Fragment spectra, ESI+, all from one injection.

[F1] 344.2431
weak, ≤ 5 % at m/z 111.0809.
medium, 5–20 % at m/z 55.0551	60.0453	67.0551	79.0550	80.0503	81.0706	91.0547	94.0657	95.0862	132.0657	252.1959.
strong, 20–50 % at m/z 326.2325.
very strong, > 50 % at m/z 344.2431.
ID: C18H34NO5+; most likely C18H33NO5 as [M+H]+. No structure assigned. CE 27.5.
Peaks: m/z 344.2431 C18H34NO5+ (precursor); m/z 252.1959 C15H26NO2+ (loss of C3H8O3); m/z 132.0657 C5H10NO3+; m/z 111.0809 C7H11O+; m/z 95.0862 C7H11+; m/z 94.0657 C6H8N+; m/z 91.0547 C7H7+; m/z 81.0706 C6H9+; m/z 80.0503 C5H6N+; m/z 79.0550 C6H7+; m/z 67.0551 C5H7+; m/z 60.0453 C2H6NO+; m/z 55.0551 C4H7+
Candidates for C18H33NO5 [M+H]+, with the chance of each: O=C(CCCCO)CCCCC=CCCC1NC(CO)C(O)C1O (0.11); something else (0.89)

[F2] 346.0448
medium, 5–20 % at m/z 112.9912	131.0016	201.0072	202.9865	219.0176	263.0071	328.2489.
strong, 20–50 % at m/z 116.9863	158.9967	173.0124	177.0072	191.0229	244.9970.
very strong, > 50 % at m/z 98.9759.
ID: Probably not a sample metabolite as such: calcium adduct ion, CaC11H16NO9+. CE 27.5.

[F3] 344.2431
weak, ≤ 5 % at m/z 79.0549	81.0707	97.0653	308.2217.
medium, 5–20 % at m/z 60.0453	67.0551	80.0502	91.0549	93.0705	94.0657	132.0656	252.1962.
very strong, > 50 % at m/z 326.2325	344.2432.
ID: C18H34NO5+; most likely C18H33NO5 as [M+H]+. No structure assigned. CE 27.5.
Peaks: m/z 344.2432 C18H34NO5+ (precursor); m/z 252.1962 C15H26NO2+ (loss of C3H8O3); m/z 132.0656 C5H10NO3+; m/z 97.0653 C6H9O+; m/z 94.0657 C6H8N+; m/z 93.0705 C7H9+; m/z 91.0549 C7H7+; m/z 81.0707 C6H9+; m/z 80.0502 C5H6N+; m/z 79.0549 C6H7+; m/z 67.0551 C5H7+; m/z 60.0453 C2H6NO+
Candidates for C18H33NO5 [M+H]+, with the chance of each: O=C(CCCCO)CCCCC=CCCC1NC(CO)C(O)C1O (0.11); something else (0.89)

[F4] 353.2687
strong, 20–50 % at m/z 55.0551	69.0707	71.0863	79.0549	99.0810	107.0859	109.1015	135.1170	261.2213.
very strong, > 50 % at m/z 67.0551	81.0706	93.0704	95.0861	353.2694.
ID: Tentatively the lipid MG 18:3 (C21H36O4, [M+H]+). CE 27.5.
Peaks: m/z 353.2694 C21H37O4+ (precursor); m/z 261.2213 C18H29O+ (loss of C3H8O3); m/z 135.1170 C10H15+; m/z 109.1015 C8H13+; m/z 107.0859 C8H11+; m/z 99.0810 C6H11O+; m/z 95.0861 C7H11+; m/z 93.0704 C7H9+; m/z 81.0706 C6H9+; m/z 79.0549 C6H7+; m/z 71.0863 C5H11+; m/z 69.0707 C5H9+; m/z 67.0551 C5H7+; m/z 55.0551 C4H7+

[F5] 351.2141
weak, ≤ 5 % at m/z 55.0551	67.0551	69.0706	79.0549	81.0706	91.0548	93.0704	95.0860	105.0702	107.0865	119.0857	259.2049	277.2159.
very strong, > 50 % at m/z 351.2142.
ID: Tentative composition C18H32NaO5+. The call may need more than this one scan. CE 27.5.
Peaks: m/z 351.2142 C18H32NaO5+ (precursor); m/z 259.2049 C16H28NaO+ (loss of C2H4O4); m/z 119.0857 C9H11+; m/z 107.0865 C8H11+; m/z 105.0702 C8H9+; m/z 95.0860 C7H11+; m/z 93.0704 C7H9+; m/z 91.0548 C7H7+; m/z 81.0706 C6H9+; m/z 79.0549 C6H7+; m/z 69.0706 C5H9+; m/z 67.0551 C5H7+; m/z 55.0551 C4H7+

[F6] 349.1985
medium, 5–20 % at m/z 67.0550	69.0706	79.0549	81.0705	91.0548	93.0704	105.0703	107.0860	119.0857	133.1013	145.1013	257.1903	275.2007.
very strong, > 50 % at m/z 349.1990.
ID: C18H30NaO5+; most likely C18H30O5 as [M+Na]+. No structure assigned. CE 27.5.
Peaks: m/z 349.1990 C18H30NaO5+ (precursor); m/z 275.2007 C18H27O2+ (loss of H3NaO3); m/z 257.1903 C18H25O+ (loss of H5NaO4); m/z 145.1013 C11H13+; m/z 133.1013 C10H13+; m/z 119.0857 C9H11+; m/z 107.0860 C8H11+; m/z 105.0703 C8H9+; m/z 93.0704 C7H9+; m/z 91.0548 C7H7+; m/z 81.0705 C6H9+; m/z 79.0549 C6H7+; m/z 69.0706 C5H9+; m/z 67.0550 C5H7+

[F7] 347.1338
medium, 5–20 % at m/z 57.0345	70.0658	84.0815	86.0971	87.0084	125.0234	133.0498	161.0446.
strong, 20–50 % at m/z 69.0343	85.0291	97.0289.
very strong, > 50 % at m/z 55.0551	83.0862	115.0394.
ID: Low-mass fragments fit 133.0498 C5H9O4+, 125.0234 C6H5O3+, 115.0394 C5H7O3+, 97.0289 C5H5O2+, 87.0084 C3H3O3+, 86.0971 C5H12N+, 85.0291 C4H5O2+, 84.0815 C5H10N+, 83.0862 C6H11+, 70.0658 C4H8N+. CE 27.5.

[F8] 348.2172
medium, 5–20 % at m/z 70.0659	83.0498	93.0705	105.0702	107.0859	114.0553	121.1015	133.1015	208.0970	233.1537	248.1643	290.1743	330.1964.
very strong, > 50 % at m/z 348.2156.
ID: Low-mass fragments fit 133.1015 C10H13+, 121.1015 C9H13+, 114.0553 C5H8NO2+, 107.0859 C8H11+, 105.0702 C8H9+, 93.0705 C7H9+, 83.0498 C5H7O+. CE 27.5.

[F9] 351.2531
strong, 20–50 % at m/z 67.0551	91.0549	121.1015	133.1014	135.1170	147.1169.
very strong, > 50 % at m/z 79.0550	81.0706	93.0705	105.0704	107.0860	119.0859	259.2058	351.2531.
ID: C21H35O4+; most likely C21H34O4 as [M+H]+. No structure assigned. CE 27.5.
Peaks: m/z 351.2531 C21H35O4+ (precursor); m/z 259.2058 C18H27O+ (loss of C3H8O3); m/z 147.1169 C11H15+; m/z 135.1170 C10H15+; m/z 133.1014 C10H13+; m/z 121.1015 C9H13+; m/z 119.0859 C9H11+; m/z 107.0860 C8H11+; m/z 105.0704 C8H9+; m/z 93.0705 C7H9+; m/z 91.0549 C7H7+; m/z 81.0706 C6H9+; m/z 79.0550 C6H7+; m/z 67.0551 C5H7+

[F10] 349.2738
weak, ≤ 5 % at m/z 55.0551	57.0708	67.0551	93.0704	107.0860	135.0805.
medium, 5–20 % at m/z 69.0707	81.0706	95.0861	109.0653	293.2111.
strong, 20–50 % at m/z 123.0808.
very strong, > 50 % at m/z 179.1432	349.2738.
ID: [M+H]+ of C22H36O3; a weak lead is 12,15-Epoxy-13,14-dimethyleicosa-10,12,14-trienoic acid, CCCCCc1oc(C=CCCCCCCCCC(=O)O)c(C)c1C or something close to it. CE 27.5.
Peaks: m/z 349.2738 C22H37O3+ (precursor); m/z 293.2111 C18H29O3+ (loss of C4H8); m/z 179.1432 C12H19O+ (loss of C10H18O2); m/z 135.0805 C9H11O+; m/z 123.0808 C8H11O+; m/z 109.0653 C7H9O+; m/z 107.0860 C8H11+; m/z 95.0861 C7H11+; m/z 93.0704 C7H9+; m/z 81.0706 C6H9+; m/z 69.0707 C5H9+; m/z 67.0551 C5H7+; m/z 57.0708 C4H9+; m/z 55.0551 C4H7+
Candidates for C22H36O3 [M+H]+, with the chance of each: 12,15-Epoxy-13,14-dimethyleicosa-10,12,14-trienoic acid, CCCCCc1oc(C=CCCCCCCCCC(=O)O)c(C)c1C (0.55); something else (0.45)

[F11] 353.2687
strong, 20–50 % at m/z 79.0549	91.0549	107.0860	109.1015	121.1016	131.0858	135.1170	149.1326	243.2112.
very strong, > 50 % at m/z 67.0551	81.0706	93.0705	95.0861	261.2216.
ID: Tentatively the lipid MG 18:3 (C21H36O4, [M+H]+). CE 27.5.
Peaks: m/z 261.2216 C18H29O+ (loss of C3H8O3); m/z 243.2112 C18H27+ (loss of C3H10O4); m/z 149.1326 C11H17+; m/z 135.1170 C10H15+; m/z 131.0858 C10H11+; m/z 121.1016 C9H13+; m/z 109.1015 C8H13+; m/z 107.0860 C8H11+; m/z 95.0861 C7H11+; m/z 93.0705 C7H9+; m/z 91.0549 C7H7+; m/z 81.0706 C6H9+; m/z 79.0549 C6H7+; m/z 67.0551 C5H7+

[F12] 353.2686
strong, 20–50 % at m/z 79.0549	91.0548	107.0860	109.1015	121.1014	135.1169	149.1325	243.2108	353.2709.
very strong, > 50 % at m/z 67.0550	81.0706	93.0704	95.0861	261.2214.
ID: Tentatively the lipid MG 18:3 (C21H36O4, [M+H]+). CE 27.5.
Peaks: m/z 353.2709 C21H37O4+ (precursor); m/z 261.2214 C18H29O+ (loss of C3H8O3); m/z 243.2108 C18H27+ (loss of C3H10O4); m/z 149.1325 C11H17+; m/z 135.1169 C10H15+; m/z 121.1014 C9H13+; m/z 109.1015 C8H13+; m/z 107.0860 C8H11+; m/z 95.0861 C7H11+; m/z 93.0704 C7H9+; m/z 91.0548 C7H7+; m/z 81.0706 C6H9+; m/z 79.0549 C6H7+; m/z 67.0550 C5H7+

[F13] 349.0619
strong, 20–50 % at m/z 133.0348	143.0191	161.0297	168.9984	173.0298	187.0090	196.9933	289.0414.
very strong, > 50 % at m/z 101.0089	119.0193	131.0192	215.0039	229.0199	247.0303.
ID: Mass differences fit C2H4O2 to 289.0414, C6H10O5 to 187.0090, C6H8O6 to 173.0298, C6H12O6 to 168.9984. CE 27.5.

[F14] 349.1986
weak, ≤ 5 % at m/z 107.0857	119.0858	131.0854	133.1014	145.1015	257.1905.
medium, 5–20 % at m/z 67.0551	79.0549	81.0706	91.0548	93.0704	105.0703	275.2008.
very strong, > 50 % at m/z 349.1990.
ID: C18H30NaO5+; most likely C18H30O5 as [M+Na]+. No structure assigned. CE 27.5.
Peaks: m/z 349.1990 C18H30NaO5+ (precursor); m/z 275.2008 C18H27O2+ (loss of H3NaO3); m/z 257.1905 C18H25O+ (loss of H5NaO4); m/z 145.1015 C11H13+; m/z 133.1014 C10H13+; m/z 131.0854 C10H11+; m/z 119.0858 C9H11+; m/z 107.0857 C8H11+; m/z 105.0703 C8H9+; m/z 93.0704 C7H9+; m/z 91.0548 C7H7+; m/z 81.0706 C6H9+; m/z 79.0549 C6H7+; m/z 67.0551 C5H7+

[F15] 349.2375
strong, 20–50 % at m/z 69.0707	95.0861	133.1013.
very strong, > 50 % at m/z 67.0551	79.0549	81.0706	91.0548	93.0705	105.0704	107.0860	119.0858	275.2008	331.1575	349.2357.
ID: Ranked ion formulas (unconfirmed): C21H33O4+, score 0.77. Top candidate: [M+H]+ of C21H32O4. If C21H33O4+: fragment formulas: 275.2008 C18H27O2+, 133.1013 C10H13+, 119.0858 C9H11+, 107.0860 C8H11+, 105.0704 C8H9+, 95.0861 C7H11+, 93.0705 C7H9+, 91.0548 C7H7+, 81.0706 C6H9+, 79.0549 C6H7+, 69.0707 C5H9+, 67.0551 C5H7+. CE 27.5.

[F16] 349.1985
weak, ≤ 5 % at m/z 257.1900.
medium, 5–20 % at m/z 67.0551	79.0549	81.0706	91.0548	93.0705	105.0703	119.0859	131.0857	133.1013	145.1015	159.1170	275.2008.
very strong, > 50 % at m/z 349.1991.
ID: C18H30NaO5+; most likely C18H30O5 as [M+Na]+. No structure assigned. CE 27.5.
Peaks: m/z 349.1991 C18H30NaO5+ (precursor); m/z 275.2008 C18H27O2+ (loss of H3NaO3); m/z 257.1900 C18H25O+ (loss of H5NaO4); m/z 159.1170 C12H15+ (loss of C6H15NaO5); m/z 145.1015 C11H13+; m/z 133.1013 C10H13+; m/z 131.0857 C10H11+; m/z 119.0859 C9H11+; m/z 105.0703 C8H9+; m/z 93.0705 C7H9+; m/z 91.0548 C7H7+; m/z 81.0706 C6H9+; m/z 79.0549 C6H7+; m/z 67.0551 C5H7+

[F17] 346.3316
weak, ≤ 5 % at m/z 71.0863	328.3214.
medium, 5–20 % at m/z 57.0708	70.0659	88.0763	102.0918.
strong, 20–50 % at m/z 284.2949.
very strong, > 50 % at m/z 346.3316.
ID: [M+H]+ of C20H43NO3; a weak lead is 2-[2-(2-hydroxyethoxy)ethyl-tetradecylamino]ethanol, CCCCCCCCCCCCCCN(CCO)CCOCCO or something close to it. CE 27.5.
Peaks: m/z 346.3316 C20H44NO3+ (precursor); m/z 328.3214 C20H42NO2+ (loss of H2O); m/z 284.2949 C18H38NO+ (loss of C2H6O2); m/z 102.0918 C5H12NO+; m/z 88.0763 C4H10NO+; m/z 71.0863 C5H11+; m/z 70.0659 C4H8N+; m/z 57.0708 C4H9+
Candidates for C20H43NO3 [M+H]+, with the chance of each: 2-[2-(2-hydroxyethoxy)ethyl-tetradecylamino]ethanol, CCCCCCCCCCCCCCN(CCO)CCOCCO (0.54); something else (0.46)

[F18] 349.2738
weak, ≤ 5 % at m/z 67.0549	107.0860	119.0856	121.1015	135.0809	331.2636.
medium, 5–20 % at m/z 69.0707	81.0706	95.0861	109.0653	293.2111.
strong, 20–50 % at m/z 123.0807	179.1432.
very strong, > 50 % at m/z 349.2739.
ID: [M+H]+ of C22H36O3; a weak lead is 12,15-Epoxy-13,14-dimethyleicosa-10,12,14-trienoic acid, CCCCCc1oc(C=CCCCCCCCCC(=O)O)c(C)c1C or something close to it. CE 27.5.
Peaks: m/z 349.2739 C22H37O3+ (precursor); m/z 331.2636 C22H35O2+ (loss of H2O); m/z 293.2111 C18H29O3+ (loss of C4H8); m/z 179.1432 C12H19O+ (loss of C10H18O2); m/z 135.0809 C9H11O+; m/z 123.0807 C8H11O+; m/z 121.1015 C9H13+; m/z 119.0856 C9H11+; m/z 109.0653 C7H9O+; m/z 107.0860 C8H11+; m/z 95.0861 C7H11+; m/z 81.0706 C6H9+; m/z 69.0707 C5H9+; m/z 67.0549 C5H7+
Candidates for C22H36O3 [M+H]+, with the chance of each: 12,15-Epoxy-13,14-dimethyleicosa-10,12,14-trienoic acid, CCCCCc1oc(C=CCCCCCCCCC(=O)O)c(C)c1C (0.54); something else (0.46)

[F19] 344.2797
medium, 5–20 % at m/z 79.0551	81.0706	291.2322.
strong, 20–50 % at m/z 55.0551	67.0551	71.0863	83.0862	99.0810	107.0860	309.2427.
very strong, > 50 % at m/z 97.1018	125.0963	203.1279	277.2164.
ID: C19H38NO4+; most likely C19H34O4 as [M+NH4]+. No structure assigned. Likely class: Fatty Acyls. CE 27.5.
Peaks: m/z 309.2427 C19H33O3+ (loss of H2O + NH3); m/z 291.2322 C19H31O2+ (loss of 2 H2O + NH3); m/z 277.2164 C18H29O2+ (loss of CH9NO2); m/z 203.1279 C10H19O4+ (loss of C9H19N); m/z 125.0963 C8H13O+; m/z 107.0860 C8H11+; m/z 99.0810 C6H11O+; m/z 97.1018 C7H13+; m/z 83.0862 C6H11+; m/z 81.0706 C6H9+; m/z 79.0551 C6H7+; m/z 71.0863 C5H11+; m/z 67.0551 C5H7+; m/z 55.0551 C4H7+

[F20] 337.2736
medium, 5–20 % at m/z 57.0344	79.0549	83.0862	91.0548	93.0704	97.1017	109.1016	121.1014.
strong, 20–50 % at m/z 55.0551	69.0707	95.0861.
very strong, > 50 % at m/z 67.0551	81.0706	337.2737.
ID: Probably MG 18:2, C21H38O4, as [M+H-H2O]+. CE 27.5.
Peaks: m/z 337.2737 C21H37O3+ (precursor); m/z 121.1014 C9H13+; m/z 109.1016 C8H13+; m/z 97.1017 C7H13+; m/z 95.0861 C7H11+; m/z 93.0704 C7H9+; m/z 91.0548 C7H7+; m/z 83.0862 C6H11+; m/z 81.0706 C6H9+; m/z 79.0549 C6H7+; m/z 69.0707 C5H9+; m/z 67.0551 C5H7+; m/z 57.0344 C3H5O+; m/z 55.0551 C4H7+

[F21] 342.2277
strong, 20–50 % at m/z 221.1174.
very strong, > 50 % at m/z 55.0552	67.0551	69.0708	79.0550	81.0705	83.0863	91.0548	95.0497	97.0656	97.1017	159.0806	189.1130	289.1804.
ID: C18H32NO5+; most likely C18H28O5 as [M+NH4]+. No structure assigned. CE 27.5.
Peaks: m/z 289.1804 C18H25O3+ (loss of 2 H2O + NH3); m/z 189.1130 C9H17O4+ (loss of C9H15NO); m/z 159.0806 C11H11O+ (loss of C7H21NO4); m/z 97.1017 C7H13+; m/z 97.0656 C6H9O+; m/z 95.0497 C6H7O+; m/z 91.0548 C7H7+; m/z 83.0863 C6H11+; m/z 81.0705 C6H9+; m/z 79.0550 C6H7+; m/z 69.0708 C5H9+; m/z 67.0551 C5H7+; m/z 55.0552 C4H7+

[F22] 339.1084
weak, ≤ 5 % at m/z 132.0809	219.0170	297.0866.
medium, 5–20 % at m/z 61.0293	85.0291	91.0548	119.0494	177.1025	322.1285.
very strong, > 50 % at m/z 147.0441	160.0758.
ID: Low-mass fragments fit 160.0758 C10H10NO+, 91.0548 C7H7+, 85.0291 C4H5O2+. CE 27.5.

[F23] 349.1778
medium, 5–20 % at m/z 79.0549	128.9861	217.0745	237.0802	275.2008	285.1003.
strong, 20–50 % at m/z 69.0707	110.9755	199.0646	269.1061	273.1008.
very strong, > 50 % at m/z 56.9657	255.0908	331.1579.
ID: Probably not a sample metabolite as such: calcium adduct ion, CaC14H31NO6+. CE 27.5.

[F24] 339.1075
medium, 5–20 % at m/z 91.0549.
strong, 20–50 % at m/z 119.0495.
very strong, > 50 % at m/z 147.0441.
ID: Tentatively O=C(C=Cc1ccc(O)cc1)OC1CC(O)(C(=O)O)CC(O)C1O (C16H18O8, [M+H]+). CE 27.5.
Peaks: m/z 147.0441 C9H7O2+ (loss of C7H12O6); m/z 119.0495 C8H7O+; m/z 91.0549 C7H7+
Candidates for C16H18O8 [M+H]+, with the chance of each: O=C(C=Cc1ccc(O)cc1)OC1CC(O)(C(=O)O)CC(O)C1O (0.51); 4-P-Coumaroylquinic acid, O=C(C=Cc1ccc(O)cc1)OC1C(O)CC(O)(C(=O)O)CC1O (0.12); something else (0.37)

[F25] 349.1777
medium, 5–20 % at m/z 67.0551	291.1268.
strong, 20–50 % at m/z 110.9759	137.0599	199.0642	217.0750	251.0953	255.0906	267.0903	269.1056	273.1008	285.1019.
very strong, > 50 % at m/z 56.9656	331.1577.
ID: Probably not a sample metabolite as such: calcium adduct ion, CaC14H31NO6+. CE 27.5.

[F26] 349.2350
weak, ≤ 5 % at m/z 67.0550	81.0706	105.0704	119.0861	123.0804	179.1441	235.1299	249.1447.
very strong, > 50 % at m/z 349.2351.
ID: Tentative composition C19H34NaO4+. CE 27.5.
Peaks: m/z 349.2351 C19H34NaO4+ (precursor); m/z 179.1441 C12H19O+ (loss of C7H15NaO3); m/z 123.0804 C8H11O+; m/z 119.0861 C9H11+; m/z 105.0704 C8H9+; m/z 81.0706 C6H9+; m/z 67.0550 C5H7+

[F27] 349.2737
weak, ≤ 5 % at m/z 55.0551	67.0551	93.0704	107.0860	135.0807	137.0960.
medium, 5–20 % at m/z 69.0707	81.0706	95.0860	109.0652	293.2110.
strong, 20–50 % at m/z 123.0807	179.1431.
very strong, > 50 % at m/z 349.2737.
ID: [M+H]+ of C22H36O3; a weak lead is 12,15-Epoxy-13,14-dimethyleicosa-10,12,14-trienoic acid, CCCCCc1oc(C=CCCCCCCCCC(=O)O)c(C)c1C or something close to it. CE 27.5.
Peaks: m/z 349.2737 C22H37O3+ (precursor); m/z 179.1431 C12H19O+ (loss of C10H18O2); m/z 137.0960 C9H13O+; m/z 135.0807 C9H11O+; m/z 123.0807 C8H11O+; m/z 109.0652 C7H9O+; m/z 107.0860 C8H11+; m/z 95.0860 C7H11+; m/z 93.0704 C7H9+; m/z 81.0706 C6H9+; m/z 69.0707 C5H9+; m/z 67.0551 C5H7+; m/z 55.0551 C4H7+
Candidates for C22H36O3 [M+H]+, with the chance of each: 12,15-Epoxy-13,14-dimethyleicosa-10,12,14-trienoic acid, CCCCCc1oc(C=CCCCCCCCCC(=O)O)c(C)c1C (0.53); something else (0.47)

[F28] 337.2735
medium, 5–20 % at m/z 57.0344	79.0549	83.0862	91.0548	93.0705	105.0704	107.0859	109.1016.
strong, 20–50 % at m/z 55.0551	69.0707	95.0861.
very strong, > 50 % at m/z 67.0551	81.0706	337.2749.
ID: Probably MG 18:2, C21H38O4, as [M+H-H2O]+. CE 27.5.
Peaks: m/z 337.2749 C21H37O3+ (precursor); m/z 109.1016 C8H13+; m/z 107.0859 C8H11+; m/z 105.0704 C8H9+; m/z 95.0861 C7H11+; m/z 93.0705 C7H9+; m/z 91.0548 C7H7+; m/z 83.0862 C6H11+; m/z 81.0706 C6H9+; m/z 79.0549 C6H7+; m/z 69.0707 C5H9+; m/z 67.0551 C5H7+; m/z 57.0344 C3H5O+; m/z 55.0551 C4H7+

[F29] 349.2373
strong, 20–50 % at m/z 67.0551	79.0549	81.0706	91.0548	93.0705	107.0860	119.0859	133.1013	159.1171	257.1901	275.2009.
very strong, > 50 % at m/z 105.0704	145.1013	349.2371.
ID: Tentatively the lipid MG 18:4;O (C21H34O5, [M+H-H2O]+). CE 27.5.
Peaks: m/z 349.2371 C21H33O4+ (precursor); m/z 275.2009 C18H27O2+ (loss of C3H6O2); m/z 257.1901 C18H25O+ (loss of C3H8O3); m/z 159.1171 C12H15+ (loss of C9H18O4); m/z 145.1013 C11H13+; m/z 133.1013 C10H13+; m/z 119.0859 C9H11+; m/z 107.0860 C8H11+; m/z 105.0704 C8H9+; m/z 93.0705 C7H9+; m/z 91.0548 C7H7+; m/z 81.0706 C6H9+; m/z 79.0549 C6H7+; m/z 67.0551 C5H7+

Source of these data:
Species named by the depositors: Broussonetia papyrifera
Acquired on: Q Exactive
Study: Reference metabolome of Broussonetia papyrifera, several tissues, redundant spectra removed
